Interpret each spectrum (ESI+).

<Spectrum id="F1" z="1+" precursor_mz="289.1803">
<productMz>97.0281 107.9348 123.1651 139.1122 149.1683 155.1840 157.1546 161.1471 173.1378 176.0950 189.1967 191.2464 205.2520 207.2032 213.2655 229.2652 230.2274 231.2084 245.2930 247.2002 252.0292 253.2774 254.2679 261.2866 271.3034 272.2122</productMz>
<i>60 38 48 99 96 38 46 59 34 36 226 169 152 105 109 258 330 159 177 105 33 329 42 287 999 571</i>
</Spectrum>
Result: Composition C18H25O3+; not identified further. A better scan would help confirm this. Much of the strong signal is not assigned to this ion. Eluted at 2718 s.

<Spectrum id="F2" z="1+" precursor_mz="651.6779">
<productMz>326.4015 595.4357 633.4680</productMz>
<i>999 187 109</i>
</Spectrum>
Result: Ion formula probably C42H87N2O2+. A better scan would help confirm this. Much of the strong signal is not assigned to this ion. Eluted at 2679 s.

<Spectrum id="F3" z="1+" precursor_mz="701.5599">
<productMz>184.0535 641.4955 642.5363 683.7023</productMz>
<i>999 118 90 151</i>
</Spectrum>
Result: Candidate ion formulas, none certain: C39H78N2O6P+ (score 0.09, explains 75%). Eluted at 2753 s.

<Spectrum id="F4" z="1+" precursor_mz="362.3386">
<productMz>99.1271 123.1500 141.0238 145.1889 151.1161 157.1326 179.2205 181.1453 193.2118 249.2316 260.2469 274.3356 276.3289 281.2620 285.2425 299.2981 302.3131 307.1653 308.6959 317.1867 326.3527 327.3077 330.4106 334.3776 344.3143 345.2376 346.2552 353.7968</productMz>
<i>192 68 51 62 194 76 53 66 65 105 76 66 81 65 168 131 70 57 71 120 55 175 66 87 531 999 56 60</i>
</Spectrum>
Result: Ion formula probably C24H44NO+. A better scan would help confirm this. Eluted at 2792 s.

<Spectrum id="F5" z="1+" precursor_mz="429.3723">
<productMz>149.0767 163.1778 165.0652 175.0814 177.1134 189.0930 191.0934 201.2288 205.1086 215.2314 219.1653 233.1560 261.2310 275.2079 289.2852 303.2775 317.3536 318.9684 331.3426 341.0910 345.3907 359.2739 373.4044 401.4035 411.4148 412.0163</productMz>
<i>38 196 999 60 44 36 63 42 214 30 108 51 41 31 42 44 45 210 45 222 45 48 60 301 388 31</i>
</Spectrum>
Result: Ion formula probably C29H49O2+. A better scan would help confirm this. Much of the strong signal is not assigned to this ion. Eluted at 2779 s.

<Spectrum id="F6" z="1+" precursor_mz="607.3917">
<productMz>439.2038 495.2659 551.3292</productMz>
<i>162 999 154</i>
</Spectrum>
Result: C38H56O4P+; most likely C38H55O4P as [M+H]+. No structure assigned. Likely class: Organic phosphoric acids and derivatives. Eluted at 2748 s.
Candidates for C38H55O4P [M+H]+, with the chance of each: CC(C)(C)c1ccc(OP(=O)(Oc2ccc(C(C)(C)C)cc2C(C)(C)C)Oc2ccc(C(C)(C)C)cc2C(C)(C)C)cc1 (in silico): 0.16 | (2-tert-butylphenyl) bis(2,4-ditert-butylphenyl) phosphate, CC(C)(C)c1ccc(OP(=O)(Oc2ccccc2C(C)(C)C)Oc2ccc(C(C)(C)C)cc2C(C)(C)C)c(C(C)(C)C)c1: 0.04 | other: 0.80
Peak formulas, by exact mass: 439.2038 C26H32O4P+ (C12H24 lost) | 495.2659 C30H40O4P+ (C8H16 lost) | 551.3292 C34H48O4P+ (C4H8 lost)

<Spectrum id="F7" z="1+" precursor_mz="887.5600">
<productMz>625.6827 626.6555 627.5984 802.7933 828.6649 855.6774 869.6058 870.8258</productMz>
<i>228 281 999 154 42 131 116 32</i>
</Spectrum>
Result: Tentatively the lipid PI 38:5 (C47H81O13P, [M+H]+). What was isolated is the M+2 isotope of that ion. Eluted at 2772 s.

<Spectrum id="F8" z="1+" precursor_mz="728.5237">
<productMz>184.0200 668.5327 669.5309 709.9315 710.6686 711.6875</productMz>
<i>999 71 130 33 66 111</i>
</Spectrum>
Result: Ion formula probably C40H75NO8P+. A better scan would help confirm this. Eluted at 2733 s.

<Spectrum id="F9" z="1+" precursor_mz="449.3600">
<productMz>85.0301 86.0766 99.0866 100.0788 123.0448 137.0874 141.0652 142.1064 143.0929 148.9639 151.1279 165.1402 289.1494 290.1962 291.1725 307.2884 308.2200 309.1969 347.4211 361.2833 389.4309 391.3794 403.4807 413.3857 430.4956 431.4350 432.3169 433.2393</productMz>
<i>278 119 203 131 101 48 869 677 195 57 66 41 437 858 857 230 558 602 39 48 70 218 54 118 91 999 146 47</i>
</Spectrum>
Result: Mass differences fit HCl to 413.3857. Small ions: 85.0301 C4H5O2+. Eluted at 2705 s.

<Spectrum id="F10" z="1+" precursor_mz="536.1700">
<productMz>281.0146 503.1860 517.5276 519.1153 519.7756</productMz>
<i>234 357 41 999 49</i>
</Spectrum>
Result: Reads as siloxane background ion. A better scan would help confirm this. Eluted at 2729 s.

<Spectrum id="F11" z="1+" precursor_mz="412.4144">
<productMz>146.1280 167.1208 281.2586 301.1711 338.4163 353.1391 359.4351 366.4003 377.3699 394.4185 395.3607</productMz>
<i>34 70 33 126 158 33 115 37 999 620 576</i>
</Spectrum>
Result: Ion formula probably C26H54NO2+. Much of the strong signal is not assigned to this ion. Eluted at 2788 s.

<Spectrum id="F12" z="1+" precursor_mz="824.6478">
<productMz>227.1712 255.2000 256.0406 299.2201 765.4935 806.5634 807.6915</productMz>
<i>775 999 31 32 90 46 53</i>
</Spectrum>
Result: Composition C44H90NO12+; not identified further. Likely class: Glycerolipids. A better scan would help confirm this. Eluted at 2676 s.

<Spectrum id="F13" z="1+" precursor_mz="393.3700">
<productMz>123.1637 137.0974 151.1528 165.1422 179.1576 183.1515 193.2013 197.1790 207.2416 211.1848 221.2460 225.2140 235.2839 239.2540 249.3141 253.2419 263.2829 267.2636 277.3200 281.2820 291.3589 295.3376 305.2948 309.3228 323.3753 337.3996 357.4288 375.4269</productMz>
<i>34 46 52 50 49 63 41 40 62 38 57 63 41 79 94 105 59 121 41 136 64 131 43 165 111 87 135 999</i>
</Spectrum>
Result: Ion formula probably C26H49O2+. A better scan would help confirm this. Much of the strong signal is not assigned to this ion. Eluted at 2689 s.

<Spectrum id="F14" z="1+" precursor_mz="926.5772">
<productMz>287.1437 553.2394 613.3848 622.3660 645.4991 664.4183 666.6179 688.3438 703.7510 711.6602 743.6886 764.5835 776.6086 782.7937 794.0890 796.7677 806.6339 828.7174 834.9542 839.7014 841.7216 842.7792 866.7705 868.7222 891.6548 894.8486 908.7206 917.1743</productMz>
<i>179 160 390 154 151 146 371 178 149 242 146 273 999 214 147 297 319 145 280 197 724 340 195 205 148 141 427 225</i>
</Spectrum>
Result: Ion formula probably C49H85NO13P+. Another ion of the same compound would help confirm this. Eluted at 2707 s.

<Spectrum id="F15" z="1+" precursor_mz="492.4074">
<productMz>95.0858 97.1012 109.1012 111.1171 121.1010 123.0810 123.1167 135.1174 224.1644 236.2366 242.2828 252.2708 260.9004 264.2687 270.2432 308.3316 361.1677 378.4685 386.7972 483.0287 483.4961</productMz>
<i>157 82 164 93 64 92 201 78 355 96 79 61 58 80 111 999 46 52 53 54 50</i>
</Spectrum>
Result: Small ions: 135.1174 C10H15+, 111.1171 C8H15+, 97.1012 C7H13+, 95.0858 C7H11+. Candidate ion formulas, none certain: C30H54NO4+ (score 0.35, explains 83%); C27H58NO4S+ (score 0.17, explains 83%). Eluted at 2724 s.

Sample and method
Sample origin: Homo sapiens
Instrument: LTQ Orbitrap Velos
Treatment: icMERS-CoV infection
Time: 12 h
Method: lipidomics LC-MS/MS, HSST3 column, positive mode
Material: primary lung fibroblasts
Title: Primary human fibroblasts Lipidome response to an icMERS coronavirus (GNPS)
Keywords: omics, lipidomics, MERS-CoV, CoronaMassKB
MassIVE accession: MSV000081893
